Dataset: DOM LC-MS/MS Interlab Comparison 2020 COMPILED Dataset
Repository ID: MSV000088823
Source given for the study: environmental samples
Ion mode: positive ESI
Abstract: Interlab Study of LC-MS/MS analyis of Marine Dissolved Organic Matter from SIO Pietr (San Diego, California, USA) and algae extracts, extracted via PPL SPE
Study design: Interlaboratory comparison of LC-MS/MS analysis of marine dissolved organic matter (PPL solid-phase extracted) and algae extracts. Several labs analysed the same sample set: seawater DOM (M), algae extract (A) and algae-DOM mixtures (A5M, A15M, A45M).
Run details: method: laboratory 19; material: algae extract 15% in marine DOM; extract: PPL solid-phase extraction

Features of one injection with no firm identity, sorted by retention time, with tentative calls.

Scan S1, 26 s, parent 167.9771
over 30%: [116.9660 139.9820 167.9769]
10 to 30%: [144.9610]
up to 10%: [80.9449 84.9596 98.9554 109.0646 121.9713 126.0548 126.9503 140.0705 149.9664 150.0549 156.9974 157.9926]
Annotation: Losses from the precursor: CO to 139.9820.

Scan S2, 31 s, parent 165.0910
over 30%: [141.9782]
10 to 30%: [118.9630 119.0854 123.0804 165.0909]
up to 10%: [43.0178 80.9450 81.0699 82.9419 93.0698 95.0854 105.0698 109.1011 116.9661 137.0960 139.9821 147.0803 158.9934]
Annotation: Ion formula C10H13O2+; adduct and structure open. Much of the strong signal is not assigned to this ion.

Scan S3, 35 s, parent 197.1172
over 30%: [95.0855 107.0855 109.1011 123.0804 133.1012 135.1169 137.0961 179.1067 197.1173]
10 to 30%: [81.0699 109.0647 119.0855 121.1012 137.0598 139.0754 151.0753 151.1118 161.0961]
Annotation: C11H17O3+; most likely C11H16O3 as [M+H]+. No structure assigned.
Candidates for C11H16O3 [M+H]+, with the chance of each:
  Loliolide, CC1(C)CC(O)CC2(C)OC(=O)C=C12 0.14
  other 0.86
Peak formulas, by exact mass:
  197.1173 = precursor
  179.1067 = C11H15O2+ (loss of H2O)
  161.0961 = C11H13O+ (loss of 2 H2O)
  151.1118 = C10H15O+ (loss of CH2O2)
  151.0753 = C9H11O2+ (loss of C2H6O)
  139.0754 = C8H11O2+ (loss of C3H6O)
  137.0961 = C9H13O+ (loss of C2H4O2)
  137.0598 = C8H9O2+ (loss of C3H8O)
  135.1169 = C10H15+ (loss of CH2O3)
  133.1012 = C10H13+ (loss of CH2O2 + H2O)
  119.0855 = C9H11+ (loss of C2H6O3)
  109.1011 = C8H13+ (loss of C3H4O3)
  109.0647 = C7H9O+ (loss of C4H8O2)
  107.0855 = C8H11+ (loss of C3H6O3)
  95.0855 = C7H11+
  81.0699 = C6H9+

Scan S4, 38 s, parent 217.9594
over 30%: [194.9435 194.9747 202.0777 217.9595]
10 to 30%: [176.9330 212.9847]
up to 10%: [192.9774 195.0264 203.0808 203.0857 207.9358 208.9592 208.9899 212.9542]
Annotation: Probably not a sample metabolite as such: salt cluster ion, C4H7NO3NaK2+.

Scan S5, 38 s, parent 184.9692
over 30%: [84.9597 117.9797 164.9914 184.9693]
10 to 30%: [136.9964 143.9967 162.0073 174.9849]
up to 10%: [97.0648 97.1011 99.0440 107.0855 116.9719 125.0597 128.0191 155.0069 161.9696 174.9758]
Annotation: Likely inorganic or metal-containing ion. This scan alone may not settle the call.

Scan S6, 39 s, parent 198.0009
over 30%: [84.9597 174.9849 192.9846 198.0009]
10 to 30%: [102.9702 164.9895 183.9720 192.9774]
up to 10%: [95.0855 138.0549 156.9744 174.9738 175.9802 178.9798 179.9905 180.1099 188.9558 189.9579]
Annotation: Likely inorganic or metal-containing ion.

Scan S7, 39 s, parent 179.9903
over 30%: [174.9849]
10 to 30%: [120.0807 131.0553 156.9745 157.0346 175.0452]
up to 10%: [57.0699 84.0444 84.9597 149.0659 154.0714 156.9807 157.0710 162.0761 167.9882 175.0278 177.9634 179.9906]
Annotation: Unassigned.

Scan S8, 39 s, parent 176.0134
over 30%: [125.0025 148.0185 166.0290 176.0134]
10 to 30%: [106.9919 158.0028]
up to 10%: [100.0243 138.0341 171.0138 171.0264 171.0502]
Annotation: Losses from the precursor: H2O to 158.0028, CO to 148.0185.

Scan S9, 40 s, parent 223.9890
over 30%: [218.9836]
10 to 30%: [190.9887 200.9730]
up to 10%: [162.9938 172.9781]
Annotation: Likely metal adduct ion.

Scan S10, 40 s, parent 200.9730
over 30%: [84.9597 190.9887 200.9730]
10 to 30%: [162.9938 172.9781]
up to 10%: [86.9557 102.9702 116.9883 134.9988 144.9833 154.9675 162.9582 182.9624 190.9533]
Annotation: Probably not a sample metabolite as such: calcium adduct ion, CaC8H3NO3+.

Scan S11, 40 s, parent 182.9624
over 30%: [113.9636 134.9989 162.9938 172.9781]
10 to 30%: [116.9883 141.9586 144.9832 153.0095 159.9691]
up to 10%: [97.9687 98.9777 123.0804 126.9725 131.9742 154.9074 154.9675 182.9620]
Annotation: Likely inorganic or metal-containing ion.

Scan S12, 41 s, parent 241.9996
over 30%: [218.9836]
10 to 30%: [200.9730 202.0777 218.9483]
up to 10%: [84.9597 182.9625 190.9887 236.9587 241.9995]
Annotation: Likely inorganic or metal-containing ion.

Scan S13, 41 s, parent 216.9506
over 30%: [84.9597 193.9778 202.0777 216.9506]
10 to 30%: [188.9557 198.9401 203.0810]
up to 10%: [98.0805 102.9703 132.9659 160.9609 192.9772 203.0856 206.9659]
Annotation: Likely inorganic or metal-containing ion.

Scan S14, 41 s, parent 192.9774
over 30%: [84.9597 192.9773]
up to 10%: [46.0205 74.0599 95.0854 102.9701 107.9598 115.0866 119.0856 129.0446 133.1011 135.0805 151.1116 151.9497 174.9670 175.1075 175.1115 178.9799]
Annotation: Probably not a sample metabolite as such: calcium adduct ion, CaC3H4N3O3Na+.

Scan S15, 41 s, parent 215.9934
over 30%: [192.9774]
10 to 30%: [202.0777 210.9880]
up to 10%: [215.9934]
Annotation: Likely inorganic or metal-containing ion.

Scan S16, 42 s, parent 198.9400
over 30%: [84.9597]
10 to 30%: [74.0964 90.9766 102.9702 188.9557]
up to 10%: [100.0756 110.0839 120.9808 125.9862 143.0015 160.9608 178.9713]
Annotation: Likely inorganic or metal-containing ion.

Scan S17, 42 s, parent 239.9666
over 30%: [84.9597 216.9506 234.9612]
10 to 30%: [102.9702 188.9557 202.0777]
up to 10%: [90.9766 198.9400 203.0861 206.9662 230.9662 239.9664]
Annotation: Likely inorganic or metal-containing ion.

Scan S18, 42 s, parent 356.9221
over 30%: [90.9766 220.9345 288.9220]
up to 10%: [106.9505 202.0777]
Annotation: Likely inorganic or metal-containing ion.

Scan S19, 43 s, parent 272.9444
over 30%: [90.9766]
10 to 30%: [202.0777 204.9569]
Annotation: Likely inorganic or metal-containing ion.

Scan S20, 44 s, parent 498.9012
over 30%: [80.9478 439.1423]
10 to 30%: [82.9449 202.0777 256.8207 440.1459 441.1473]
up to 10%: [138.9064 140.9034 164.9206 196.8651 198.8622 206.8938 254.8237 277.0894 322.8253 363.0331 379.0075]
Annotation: Likely inorganic or metal-containing ion.

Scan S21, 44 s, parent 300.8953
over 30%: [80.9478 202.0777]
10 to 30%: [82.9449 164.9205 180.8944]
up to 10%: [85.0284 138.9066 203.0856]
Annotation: Likely inorganic or metal-containing ion. This scan alone may not settle the call.

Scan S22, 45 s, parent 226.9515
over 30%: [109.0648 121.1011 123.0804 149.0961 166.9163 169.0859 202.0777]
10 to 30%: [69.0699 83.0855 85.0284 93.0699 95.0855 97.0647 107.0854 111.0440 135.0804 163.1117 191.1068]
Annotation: Probably not a sample metabolite as such: salt cluster ion, C3HO4F3Na3+. This scan alone may not settle the call.

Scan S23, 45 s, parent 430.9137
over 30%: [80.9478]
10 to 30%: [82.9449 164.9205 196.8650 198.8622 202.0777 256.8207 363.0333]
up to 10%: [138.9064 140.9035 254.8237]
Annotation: Likely inorganic or metal-containing ion.

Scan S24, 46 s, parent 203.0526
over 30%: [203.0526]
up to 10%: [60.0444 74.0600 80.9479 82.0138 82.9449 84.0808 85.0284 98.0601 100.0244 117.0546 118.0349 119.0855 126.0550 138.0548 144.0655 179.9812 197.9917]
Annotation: Low-mass fragments fit 138.0548 C7H8NO2+, 126.0550 C6H8NO2+, 117.0546 C5H9O3+, 98.0601 C5H8NO+, 60.0444 C2H6NO+.

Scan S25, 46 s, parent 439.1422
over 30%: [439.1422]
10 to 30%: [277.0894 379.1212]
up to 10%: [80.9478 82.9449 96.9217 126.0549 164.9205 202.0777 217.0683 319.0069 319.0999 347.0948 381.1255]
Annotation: C15H28NaO13+; most likely C15H28O13 as [M+Na]+. No structure assigned.
Peak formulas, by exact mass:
  439.1422 = precursor
  379.1212 = C13H24NaO11+ (loss of C2H4O2)
  277.0894 = C9H18NaO8+
  217.0683 = C7H14NaO6+
